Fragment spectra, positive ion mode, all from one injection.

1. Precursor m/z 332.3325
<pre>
81.0737 <5>
86.0953 <5> [C5H12N+]
91.0541 <100> [C7H7+]
92.0573 <10>
109.1050 <3>
131.0011 <3>
133.1063 <3>
137.0968 <3>
143.0816 <3>
160.0896 <3>
161.1224 <3>
163.0153 <4>
185.0116 <3>
199.9402 <3>
240.2688 <17> [C16H34N+]
241.2720 <3>
253.1985 <3>
267.1384 <3>
271.2052 <3>
287.2336 <4>
330.3080 <5>
332.3288 <29> [C23H42N+ (precursor)]
</pre>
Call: The ion is C23H42N+. A better scan would help confirm this. (p = 0.97). It comes off at 3.0 min.

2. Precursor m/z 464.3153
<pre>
79.0554 <10> [C6H7+]
81.0695 <25> [C6H9+]
84.0796 <16> [C5H10N+]
85.0266 <13> [C4H5O2+]
85.0995 <12> [C6H13+]
86.0952 <14> [C5H12N+]
95.0848 <15> [C7H11+]
98.0968 <13> [C6H12N+]
98.9853 <26> [H4O4P+]
109.1002 <13> [C8H13+]
111.0449 <8> [C6H7O2+]
116.9966 <9>
124.9973 <14>
125.1183 <9>
155.0126 <15>
184.0723 <14>
278.1091 <8>
292.3035 <100>
293.3069 <11>
310.3135 <37> [C20H40NO+]
327.2878 <14> [C20H39O3+]
464.3119 <48> [C23H47NO6P+ (precursor)]
</pre>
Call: Ion formula probably C23H47NO6P+. A better scan would help confirm this. (p = 0.87). It comes off at 3.1 min.

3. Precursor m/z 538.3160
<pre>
81.0671 <8>
84.0794 <5> [C5H10N+]
85.0292 <22> [C4H5O2+]
86.0974 <40> [C5H12N+]
95.0501 <6> [C6H7O+]
95.0854 <16> [C7H11+]
97.0671 <6>
104.1086 <21> [C5H14NO+]
109.1018 <9> [C8H13+]
123.0824 <10>
125.0012 <55>
135.1174 <4> [C10H15+]
143.0100 <6> [C2H8O5P+]
173.1286 <6>
184.0748 <100>
185.0783 <8>
199.1016 <6>
237.1144 <4>
266.2863 <6> [C18H36N+]
309.2988 <5>
397.2979 <33> [C23H41O5+]
398.3009 <8>
</pre>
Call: Ion formula probably C25H49NO9P+. (p = 0.65). It comes off at 3.1 min.

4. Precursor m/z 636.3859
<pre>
81.0331 <2>
86.0965 <29> [C5H12N+]
98.9837 <2>
104.1067 <3>
125.0003 <29>
184.0744 <100>
185.0778 <6>
</pre>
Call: Ion formula probably C31H59NO10P+. It comes off at 3.1 min.

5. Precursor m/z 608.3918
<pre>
86.0964 <39> [C5H12N+]
98.9845 <4> [H4O4P+]
104.1066 <3>
125.0000 <38>
143.0094 <2>
184.0741 <100>
185.0770 <6>
606.3790 <3>
</pre>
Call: A weak lead: PC 22:1;O, C30H58NO9P, [M+H]+. (p = 0.65). It comes off at 3.1 min.

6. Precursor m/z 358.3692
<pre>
79.0574 <4>
81.0680 <4>
83.0479 <4> [C5H7O+]
88.0764 <24> [C4H10NO+]
95.0841 <3> [C7H11+]
102.0885 <4>
106.0856 <9> [C4H12NO2+]
107.0955 <4>
109.1048 <4>
121.0994 <3> [C9H13+]
142.0810 <3>
147.0804 <3>
149.0085 <3>
149.1326 <5> [C11H17+]
179.0367 <3>
184.0722 <3>
193.1580 <2>
261.9999 <3>
314.3416 <6> [C20H44NO+]
315.3482 <3>
340.3555 <16> [C22H46NO+]
358.3689 <100> [C22H48NO2+ (precursor)]
</pre>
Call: Ion formula probably C22H48NO2+. A better scan would help confirm this. (p = 0.83). It comes off at 3.1 min.

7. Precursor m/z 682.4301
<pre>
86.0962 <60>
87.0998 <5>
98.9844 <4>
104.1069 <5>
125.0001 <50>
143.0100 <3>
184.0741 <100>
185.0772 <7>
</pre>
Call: By mass alone: 104.1069 C5H14NO+, 86.0962 C5H12N+. Formula candidates: C38H61NNaO8+ (95% of fragment height). It comes off at 3.2 min.

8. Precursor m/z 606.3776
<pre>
86.0958 <41> [C5H12N+]
87.0996 <2>
98.9840 <3>
125.0002 <37>
126.0043 <2>
184.0746 <100>
185.0774 <4>
606.3804 <5> [C30H57NO9P+ (precursor)]
</pre>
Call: A weak lead: PC 22:2;O, C30H56NO9P, [M+H]+. (p = 0.55). It comes off at 3.2 min.

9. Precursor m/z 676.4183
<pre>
86.0969 <31> [C5H12N+]
98.9817 <3>
104.1075 <3>
125.0004 <28>
184.0743 <100>
185.0775 <5>
676.4228 <4> [C34H63NO10P+ (precursor)]
</pre>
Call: A weak lead: PC 26:3;O2, C34H62NO10P, [M+H]+. (p = 0.66). It comes off at 3.2 min.

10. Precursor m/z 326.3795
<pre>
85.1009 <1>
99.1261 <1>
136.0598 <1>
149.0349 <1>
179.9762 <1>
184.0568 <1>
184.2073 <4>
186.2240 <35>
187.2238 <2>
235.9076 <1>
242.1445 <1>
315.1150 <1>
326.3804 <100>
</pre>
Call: Tentatively Didecyl-dimethylammonium, CCCCCCCCCC[N+](C)(C)CCCCCCCCCC or a related isomer (C22H48N, [M]+). It comes off at 3.2 min.

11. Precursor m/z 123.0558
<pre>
78.0338 <24> [C5H4N+]
80.0021 <4>
80.0494 <71> [C5H6N+]
96.0442 <3> [C5H6NO+]
106.0284 <14> [C6H4NO+]
119.0634 <6>
123.0565 <100> [C6H7N2O+ (precursor)]
</pre>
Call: [M+H]+ of C6H6N2O, probably Nicotinamide, NC(=O)c1cccnc1. Likely class: Pyridines and derivatives. (p = 0.88). It comes off at 3.2 min.
Chance of each structure for C6H6N2O [M+H]+: Nicotinamide, NC(=O)c1cccnc1: 0.88; none of these: 0.12

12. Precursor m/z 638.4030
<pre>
86.0965 <31> [C5H12N+]
98.9855 <3>
104.1067 <3>
124.9999 <28>
184.0747 <100>
185.0786 <6>
341.3127 <2>
638.4018 <8>
</pre>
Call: A weak lead: PC 23:1;O2, C31H60NO10P, [M+H]+. (p = 0.63). It comes off at 3.2 min.

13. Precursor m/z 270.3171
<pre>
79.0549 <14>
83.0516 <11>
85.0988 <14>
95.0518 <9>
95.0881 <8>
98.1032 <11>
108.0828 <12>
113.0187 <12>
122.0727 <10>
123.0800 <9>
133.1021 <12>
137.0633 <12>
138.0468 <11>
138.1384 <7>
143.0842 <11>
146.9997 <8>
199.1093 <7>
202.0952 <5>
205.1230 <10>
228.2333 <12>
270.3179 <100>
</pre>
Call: Ion formula probably C18H40N+. A better scan would help confirm this. It comes off at 3.3 min.

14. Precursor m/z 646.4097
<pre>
86.0964 <28> [C5H12N+]
98.9849 <2>
104.1068 <2>
125.0002 <32>
184.0742 <100>
185.0787 <4>
646.4073 <4> [C33H61NO9P+ (precursor)]
</pre>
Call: Ion formula probably C33H61NO9P+. It comes off at 3.3 min.

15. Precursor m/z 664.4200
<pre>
86.0965 <31> [C5H12N+]
104.1074 <2>
125.0004 <27>
184.0743 <100>
185.0771 <5>
664.4224 <6> [C33H63NO10P+ (precursor)]
</pre>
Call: Ion formula probably C33H63NO10P+. It comes off at 3.3 min.

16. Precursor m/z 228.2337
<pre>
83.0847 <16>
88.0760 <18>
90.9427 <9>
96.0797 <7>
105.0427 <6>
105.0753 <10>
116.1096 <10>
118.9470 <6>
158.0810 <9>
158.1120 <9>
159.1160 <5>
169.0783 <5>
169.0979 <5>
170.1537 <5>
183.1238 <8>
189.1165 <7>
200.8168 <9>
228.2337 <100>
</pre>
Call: The ion is C14H30NO+. A better scan would help confirm this. It comes off at 3.3 min.

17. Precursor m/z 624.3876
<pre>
81.0327 <4>
81.0688 <4>
86.0966 <34> [C5H12N+]
87.0990 <2>
95.0486 <2>
98.9849 <4>
125.0006 <34>
184.0743 <100>
185.0786 <4>
341.3080 <5>
463.3457 <2>
481.3528 <4>
622.3832 <2>
624.3871 <2>
</pre>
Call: A weak lead: PC 22:1;O2, C30H58NO10P, [M+H]+. (p = 0.92). It comes off at 3.3 min.

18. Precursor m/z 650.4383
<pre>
86.0962 <30> [C5H12N+]
87.0995 <2>
104.1074 <3>
124.9999 <28>
184.0737 <100>
185.0762 <5>
</pre>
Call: Probably PC 25:1;O, C33H65NO9P, as [M]+. (p = 0.70). It comes off at 3.4 min.

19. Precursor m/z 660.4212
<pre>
86.0959 <27> [C5H12N+]
104.1077 <2>
124.9997 <24>
184.0736 <100>
185.0773 <4>
660.4266 <3> [C34H63NO9P+ (precursor)]
</pre>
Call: A weak lead: PC 26:2;O2, C34H64NO10P, [M+H-H2O]+. (p = 0.51). It comes off at 3.4 min.

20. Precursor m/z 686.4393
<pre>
86.0959 <30> [C5H12N+]
87.1003 <2>
104.1053 <3>
125.0001 <31>
184.0740 <100>
185.0763 <5>
686.4418 <4> [C36H65NO9P+ (precursor)]
</pre>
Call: Ion formula probably C36H65NO9P+. (p = 0.63). It comes off at 3.5 min.

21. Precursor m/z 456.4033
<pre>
79.0517 <7>
81.0669 <5>
84.0050 <3>
85.0283 <100> [C4H5O2+]
86.0327 <4>
86.0967 <6> [C5H12N+]
93.0697 <3>
95.0835 <4>
109.0685 <2>
112.1103 <3>
142.0736 <2>
144.1003 <4> [C7H14NO2+]
147.0629 <3>
149.0940 <2>
151.1540 <3>
165.0901 <4>
184.0735 <12>
226.0139 <3>
397.3223 <5>
398.3382 <4>
454.3836 <3>
456.4052 <19> [C27H54NO4+ (precursor)]
</pre>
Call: Ion formula probably C27H54NO4+. (p = 0.79). It comes off at 3.5 min.

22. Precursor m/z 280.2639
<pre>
79.0549 <23> [C6H7+]
81.0695 <100> [C6H9+]
83.0833 <31>
84.0858 <9>
86.0565 <14>
92.0569 <10>
93.0714 <23> [C7H9+]
95.0838 <50> [C7H11+]
109.1006 <27> [C8H13+]
119.0871 <14> [C9H11+]
121.0403 <10>
123.0826 <10>
124.1194 <11>
147.1189 <10>
149.0234 <25>
154.1588 <12> [C10H20N+]
161.1367 <12>
206.8936 <11>
238.1596 <12>
245.2252 <14> [C18H29+]
247.2436 <9>
280.2661 <10> [C18H34NO+ (precursor)]
</pre>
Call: A weak lead: FA 18:2 amide, C18H33NO, [M+H]+. A better scan would help confirm this. (p = 0.52). It comes off at 3.5 min.

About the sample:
MS platform: maXis
Run type: pooled QC
Data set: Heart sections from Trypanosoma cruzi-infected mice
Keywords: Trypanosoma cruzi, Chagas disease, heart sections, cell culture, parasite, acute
